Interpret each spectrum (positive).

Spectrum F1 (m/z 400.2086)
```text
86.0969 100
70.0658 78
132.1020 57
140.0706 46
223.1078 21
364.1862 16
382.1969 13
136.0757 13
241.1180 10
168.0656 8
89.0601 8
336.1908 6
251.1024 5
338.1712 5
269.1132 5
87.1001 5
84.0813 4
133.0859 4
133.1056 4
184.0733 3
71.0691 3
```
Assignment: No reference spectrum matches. Formula candidates: C18H30N3O7+ 0.14. Low-mass fragments fit 89.0601 C4H9O2+, 86.0969 C5H12N+, 70.0658 C4H8N+. Observed at 137 s.

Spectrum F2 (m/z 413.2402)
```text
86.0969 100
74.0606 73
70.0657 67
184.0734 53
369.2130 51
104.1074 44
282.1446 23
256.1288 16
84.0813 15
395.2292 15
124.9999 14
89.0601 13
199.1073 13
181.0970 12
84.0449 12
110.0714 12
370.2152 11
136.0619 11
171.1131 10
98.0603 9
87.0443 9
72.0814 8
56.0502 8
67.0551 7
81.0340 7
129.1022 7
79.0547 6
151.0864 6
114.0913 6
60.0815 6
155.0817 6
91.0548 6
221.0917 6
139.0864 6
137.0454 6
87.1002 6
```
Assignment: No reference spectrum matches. No formula scored well. Low-mass fragments fit 110.0714 C5H8N3+, 104.1074 C5H14NO+, 98.0603 C5H8NO+, 91.0548 C7H7+, 89.0601 C4H9O2+, 87.0443 C4H7O2+, 86.0969 C5H12N+, 84.0813 C5H10N+, 84.0449 C4H6NO+, 81.0340 C5H5O+, 79.0547 C6H7+, 74.0606 C3H8NO+, 72.0814 C4H10N+, 70.0657 C4H8N+, 67.0551 C5H7+, 60.0815 C3H10N+, 56.0502 C3H6N+. Observed at 137 s.

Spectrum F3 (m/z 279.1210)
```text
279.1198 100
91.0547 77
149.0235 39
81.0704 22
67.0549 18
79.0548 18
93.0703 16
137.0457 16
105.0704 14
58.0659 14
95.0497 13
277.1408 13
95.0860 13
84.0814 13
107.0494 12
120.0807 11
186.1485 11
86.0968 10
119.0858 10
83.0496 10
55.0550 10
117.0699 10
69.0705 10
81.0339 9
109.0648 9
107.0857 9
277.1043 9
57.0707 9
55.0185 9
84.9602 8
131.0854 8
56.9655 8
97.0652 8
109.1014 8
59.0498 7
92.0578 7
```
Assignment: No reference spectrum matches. No formula scored well. Mass differences fit C6H10O5 to 117.0699. Low-mass fragments fit 131.0854 C10H11+, 120.0807 C8H10N+, 119.0858 C9H11+, 117.0699 C9H9+, 109.1014 C8H13+, 107.0857 C8H11+, 107.0494 C7H7O+, 105.0704 C8H9+, 97.0652 C6H9O+, 95.0860 C7H11+, 95.0497 C6H7O+, 93.0703 C7H9+, 91.0547 C7H7+, 86.0968 C5H12N+, 84.0814 C5H10N+, 83.0496 C5H7O+, 81.0704 C6H9+, 81.0339 C5H5O+, 79.0548 C6H7+, 69.0705 C5H9+, 67.0549 C5H7+, 59.0498 C3H7O+, 58.0659 C3H8N+, 57.0707 C4H9+, 55.0550 C4H7+, 55.0185 C3H3O+. Observed at 138 s.

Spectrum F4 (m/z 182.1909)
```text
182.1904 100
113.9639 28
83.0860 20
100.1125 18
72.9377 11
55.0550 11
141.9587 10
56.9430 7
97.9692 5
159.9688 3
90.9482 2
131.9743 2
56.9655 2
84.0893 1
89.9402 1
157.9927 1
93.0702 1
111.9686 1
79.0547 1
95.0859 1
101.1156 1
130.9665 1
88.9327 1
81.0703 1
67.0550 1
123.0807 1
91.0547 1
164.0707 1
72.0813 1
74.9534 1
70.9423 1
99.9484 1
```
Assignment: Ion formula C12H24N+; adduct and structure open. Observed at 138 s.

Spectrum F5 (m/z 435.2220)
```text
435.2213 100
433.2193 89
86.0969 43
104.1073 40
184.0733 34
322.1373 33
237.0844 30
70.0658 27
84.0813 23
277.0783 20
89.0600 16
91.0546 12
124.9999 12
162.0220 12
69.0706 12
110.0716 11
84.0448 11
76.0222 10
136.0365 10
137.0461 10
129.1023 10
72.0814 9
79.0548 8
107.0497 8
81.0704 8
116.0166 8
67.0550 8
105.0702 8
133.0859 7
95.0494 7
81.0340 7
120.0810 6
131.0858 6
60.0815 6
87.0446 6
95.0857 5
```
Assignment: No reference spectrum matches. No formula scored well. Low-mass fragments fit 131.0858 C10H11+, 120.0810 C8H10N+, 110.0716 C5H8N3+, 107.0497 C7H7O+, 105.0702 C8H9+, 104.1073 C5H14NO+, 95.0857 C7H11+, 95.0494 C6H7O+, 91.0546 C7H7+, 89.0600 C4H9O2+, 87.0446 C4H7O2+, 86.0969 C5H12N+, 84.0813 C5H10N+, 84.0448 C4H6NO+, 81.0704 C6H9+, 81.0340 C5H5O+, 79.0548 C6H7+, 72.0814 C4H10N+, 70.0658 C4H8N+, 69.0706 C5H9+, 67.0550 C5H7+, 60.0815 C3H10N+. Observed at 138 s.

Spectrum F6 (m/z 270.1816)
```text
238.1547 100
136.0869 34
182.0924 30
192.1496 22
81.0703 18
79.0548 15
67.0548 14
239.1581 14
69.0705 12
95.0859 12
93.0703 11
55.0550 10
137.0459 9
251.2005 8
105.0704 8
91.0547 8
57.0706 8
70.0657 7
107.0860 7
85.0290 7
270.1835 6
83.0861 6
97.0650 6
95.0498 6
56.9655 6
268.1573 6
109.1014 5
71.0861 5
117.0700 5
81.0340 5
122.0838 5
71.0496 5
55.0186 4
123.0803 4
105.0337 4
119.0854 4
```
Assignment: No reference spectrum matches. Formula candidates: C13H24N3O3+ 0.12. Low-mass fragments fit 136.0869 C7H10N3+, 117.0700 C9H9+, 109.1014 C8H13+, 107.0860 C8H11+, 105.0704 C8H9+, 97.0650 C6H9O+, 95.0859 C7H11+, 95.0498 C6H7O+, 93.0703 C7H9+, 91.0547 C7H7+, 85.0290 C4H5O2+, 83.0861 C6H11+, 81.0703 C6H9+, 79.0548 C6H7+, 71.0861 C5H11+, 70.0657 C4H8N+, 69.0705 C5H9+, 67.0548 C5H7+, 57.0706 C4H9+, 55.0550 C4H7+. Observed at 139 s.

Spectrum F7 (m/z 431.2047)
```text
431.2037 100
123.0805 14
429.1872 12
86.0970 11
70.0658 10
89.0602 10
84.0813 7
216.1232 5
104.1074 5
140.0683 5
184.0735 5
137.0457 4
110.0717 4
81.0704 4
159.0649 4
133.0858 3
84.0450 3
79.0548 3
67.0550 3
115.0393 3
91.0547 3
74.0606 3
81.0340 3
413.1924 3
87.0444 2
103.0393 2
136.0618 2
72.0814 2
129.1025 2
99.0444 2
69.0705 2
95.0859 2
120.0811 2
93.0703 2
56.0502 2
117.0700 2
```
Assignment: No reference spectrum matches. No formula scored well. Low-mass fragments fit 120.0811 C8H10N+, 117.0700 C9H9+, 115.0393 C5H7O3+, 110.0717 C5H8N3+, 104.1074 C5H14NO+, 103.0393 C4H7O3+, 99.0444 C5H7O2+, 95.0859 C7H11+, 93.0703 C7H9+, 91.0547 C7H7+, 89.0602 C4H9O2+, 87.0444 C4H7O2+, 86.0970 C5H12N+, 84.0813 C5H10N+, 84.0450 C4H6NO+, 81.0704 C6H9+, 81.0340 C5H5O+, 79.0548 C6H7+, 74.0606 C3H8NO+, 72.0814 C4H10N+, 70.0658 C4H8N+, 69.0705 C5H9+, 67.0550 C5H7+, 56.0502 C3H6N+. Observed at 139 s.

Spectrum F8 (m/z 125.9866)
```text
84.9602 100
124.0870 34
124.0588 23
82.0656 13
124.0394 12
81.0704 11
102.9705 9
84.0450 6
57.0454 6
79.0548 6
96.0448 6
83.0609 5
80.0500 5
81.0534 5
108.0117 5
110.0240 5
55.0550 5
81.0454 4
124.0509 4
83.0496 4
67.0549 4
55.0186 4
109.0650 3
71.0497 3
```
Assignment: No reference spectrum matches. No formula scored well. Observed at 139 s.

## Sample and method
Species: Mus musculus
Mass spectrometer: Q Exactive
This injection: method: C8 column, positive mode, Q Exactive; latitude and longitude as deposited: 35.19 N, 97.44 W; material: heart slices; extract: methanol-water (1:1)
Dataset: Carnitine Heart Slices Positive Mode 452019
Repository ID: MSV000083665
